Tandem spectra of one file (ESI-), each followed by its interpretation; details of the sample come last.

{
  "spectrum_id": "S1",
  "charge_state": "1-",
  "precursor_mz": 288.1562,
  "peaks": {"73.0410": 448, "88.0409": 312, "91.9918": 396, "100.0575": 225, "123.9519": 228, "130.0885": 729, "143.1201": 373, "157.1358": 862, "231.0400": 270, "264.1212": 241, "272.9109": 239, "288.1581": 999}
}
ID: Ion C12H22N3O5-, likely [M-H]- of C12H23N3O5; structure open. RT 9.8 min. Energy setting: 53.

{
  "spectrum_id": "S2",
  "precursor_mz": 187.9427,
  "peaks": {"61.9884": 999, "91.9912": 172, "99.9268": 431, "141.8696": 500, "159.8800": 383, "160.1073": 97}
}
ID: Reads as inorganic or metal-containing ion. (p = 0.80) The spectrum may be mixed. RT 9.8 min. Energy setting: 53.

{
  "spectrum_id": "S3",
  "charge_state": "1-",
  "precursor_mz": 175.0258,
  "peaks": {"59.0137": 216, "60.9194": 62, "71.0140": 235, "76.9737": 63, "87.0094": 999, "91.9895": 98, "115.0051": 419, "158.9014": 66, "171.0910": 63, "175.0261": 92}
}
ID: The ion at 87.0094 would be the monomer if this is a proton-bound dimer. Neutral losses: C2H4O2 to 115.0051. Fragments with one fitting formula: 71.0140 C3H3O2-, 59.0137 C2H3O2-. Formula: undetermined. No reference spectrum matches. RT 9.9 min. Energy setting: 53.

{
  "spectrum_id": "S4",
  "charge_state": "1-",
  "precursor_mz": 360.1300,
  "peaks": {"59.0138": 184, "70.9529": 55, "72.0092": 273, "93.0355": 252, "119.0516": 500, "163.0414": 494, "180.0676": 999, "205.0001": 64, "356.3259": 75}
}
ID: Neutral losses: C6H12O6 to 180.0676. Fragments with one fitting formula: 72.0092 C2H2NO2-, 59.0138 C2H3O2-. Formula: undetermined. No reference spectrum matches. RT 9.9 min. Energy setting: 53.

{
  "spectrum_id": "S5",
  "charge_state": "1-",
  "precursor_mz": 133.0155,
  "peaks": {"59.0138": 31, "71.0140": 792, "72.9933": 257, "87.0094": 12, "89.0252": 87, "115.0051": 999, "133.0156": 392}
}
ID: Best ion formula, uncertain: C5HN4O-. A better scan would help confirm this. RT 9.9 min. Energy setting: 53.

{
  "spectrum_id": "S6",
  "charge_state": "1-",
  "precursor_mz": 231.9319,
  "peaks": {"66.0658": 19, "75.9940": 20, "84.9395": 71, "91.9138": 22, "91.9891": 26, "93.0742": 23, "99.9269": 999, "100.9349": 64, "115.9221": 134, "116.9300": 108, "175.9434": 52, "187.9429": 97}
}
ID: Reads as inorganic or metal-containing ion. (p = 0.80). RT 9.9 min. Energy setting: 53.

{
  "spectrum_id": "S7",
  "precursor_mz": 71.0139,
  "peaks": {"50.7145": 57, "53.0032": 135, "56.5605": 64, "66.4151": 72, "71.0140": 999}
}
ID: Best ion formula, uncertain: C3H3O2-. A better scan would help confirm this. RT 9.9 min. Energy setting: 53.

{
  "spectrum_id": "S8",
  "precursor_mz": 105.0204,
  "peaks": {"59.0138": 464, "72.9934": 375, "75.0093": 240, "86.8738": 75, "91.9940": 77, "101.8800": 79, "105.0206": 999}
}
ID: Neutral losses: CH2O to 75.0093, CH4O to 72.9934. Fragments with one fitting formula: 75.0093 C2H3O3-, 72.9934 C2HO3-, 59.0138 C2H3O2-. Formula: undetermined. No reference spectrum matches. RT 9.9 min. Energy setting: 53.

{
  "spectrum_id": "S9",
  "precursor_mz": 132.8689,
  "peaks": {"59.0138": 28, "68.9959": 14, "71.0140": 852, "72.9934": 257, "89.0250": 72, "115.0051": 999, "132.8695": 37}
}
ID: Formula: undetermined. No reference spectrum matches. The spectrum may be mixed. RT 10.0 min. Energy setting: 53.

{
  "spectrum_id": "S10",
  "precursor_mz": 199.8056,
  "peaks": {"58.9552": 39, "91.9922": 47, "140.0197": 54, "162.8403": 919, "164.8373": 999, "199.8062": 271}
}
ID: Reads as inorganic or metal-containing ion. (p = 0.65). RT 10.0 min. Energy setting: 53.

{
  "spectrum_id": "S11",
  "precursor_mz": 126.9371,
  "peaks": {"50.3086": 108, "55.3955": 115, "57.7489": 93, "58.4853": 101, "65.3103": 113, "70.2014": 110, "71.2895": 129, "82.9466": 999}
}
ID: Reads as inorganic or metal-containing ion. A better scan would help confirm this. (p = 0.77). RT 10.0 min. Energy setting: 53.

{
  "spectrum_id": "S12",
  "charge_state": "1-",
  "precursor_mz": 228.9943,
  "peaks": {"68.9959": [999, "CF3-"], "78.9594": 20, "112.9871": 269, "182.9895": [69, "C3HF6O2- loss of CH2O2"]}
}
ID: Best ion formula, uncertain: C4H3F6O4-. (p = 0.84). RT 10.1 min. Energy setting: 53.

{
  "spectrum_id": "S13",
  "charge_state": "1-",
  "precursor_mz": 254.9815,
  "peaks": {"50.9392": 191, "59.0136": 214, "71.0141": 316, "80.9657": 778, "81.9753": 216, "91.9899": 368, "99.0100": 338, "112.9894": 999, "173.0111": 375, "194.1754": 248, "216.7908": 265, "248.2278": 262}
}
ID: Best ion formula, uncertain: C6H7O9S-. RT 10.1 min. Energy setting: 53.

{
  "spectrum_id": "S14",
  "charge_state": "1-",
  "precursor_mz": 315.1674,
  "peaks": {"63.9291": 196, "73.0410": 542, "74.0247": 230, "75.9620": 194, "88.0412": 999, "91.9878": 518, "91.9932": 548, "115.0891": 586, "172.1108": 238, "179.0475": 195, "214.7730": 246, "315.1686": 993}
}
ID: Best ion formula, uncertain: C13H23N4O5-. The call may need more than this one scan. RT 10.1 min. Energy setting: 53.

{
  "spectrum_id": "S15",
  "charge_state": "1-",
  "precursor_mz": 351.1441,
  "peaks": {"59.9436": 254, "73.0412": [337, "C2H5N2O-"], "75.0016": [317, "C3H4Cl-"], "88.0412": [645, "C3H6NO2-"], "91.9900": 593, "115.0888": [426, "C5H11N2O-"], "210.9486": 284, "211.0504": 269, "315.1686": [999, "C13H23N4O5- loss of HCl"]}
}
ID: Ion C13H24ClN4O5-, likely [M+Cl]- of C13H24N4O5; structure open. (p = 0.85). RT 10.1 min. Energy setting: 53.
Candidates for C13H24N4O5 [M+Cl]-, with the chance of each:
CC(NC(=O)C(C)NC(=O)C(NC(=O)CN)C(C)C)C(=O)O (in silico) (0.07)
CC(NC(=O)C(C)NC(=O)CNC(=O)C(N)C(C)C)C(=O)O (0.05)
something else (0.88)

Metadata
Source: Mus musculus
Acquired on: Thermo Q Exactive Orbitrap
Preparation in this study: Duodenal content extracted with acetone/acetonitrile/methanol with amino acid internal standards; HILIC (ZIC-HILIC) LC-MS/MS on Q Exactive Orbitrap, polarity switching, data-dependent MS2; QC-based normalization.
Treatment: vehicle (saline)
Time: 4 h after injection
Material: duodenum intestinal content
Run details: treatment group: Vehicle; chromatography: HILIC; Merck SeQuant ZIC-HILIC (150 x 2.1 mm, 5 µm)
Dataset: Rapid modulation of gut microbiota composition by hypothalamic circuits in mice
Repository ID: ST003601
